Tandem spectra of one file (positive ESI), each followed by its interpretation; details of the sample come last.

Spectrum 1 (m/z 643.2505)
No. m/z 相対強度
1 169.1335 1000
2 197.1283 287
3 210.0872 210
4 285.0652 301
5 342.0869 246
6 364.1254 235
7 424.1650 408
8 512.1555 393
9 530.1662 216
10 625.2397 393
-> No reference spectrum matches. Formula: undetermined. Precursor loses H2O to 625.2397. tR 64 s.

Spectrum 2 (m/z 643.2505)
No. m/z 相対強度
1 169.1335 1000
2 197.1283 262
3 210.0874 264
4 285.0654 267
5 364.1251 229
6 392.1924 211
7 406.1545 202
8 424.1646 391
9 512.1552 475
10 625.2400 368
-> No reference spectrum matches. Tentative formulas, best first: C32H39N2O12+, score 0.26. Precursor loses H2O to 625.2400. tR 69 s.

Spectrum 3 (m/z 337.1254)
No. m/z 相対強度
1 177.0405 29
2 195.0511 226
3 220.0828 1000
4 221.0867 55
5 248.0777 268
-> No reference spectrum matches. Tentative formulas, best first: C13H25N2O4S2+, score 0.12. tR 81 s.

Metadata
Organism or sample type: Streptomyces sp.
Mass spectrometer: Q Exactive
Sample: medium: ISP-2 agar; time: 14 days; extract: methanol; method: C18 reversed phase, positive mode DDA, Q Exactive; material: culture extract
Data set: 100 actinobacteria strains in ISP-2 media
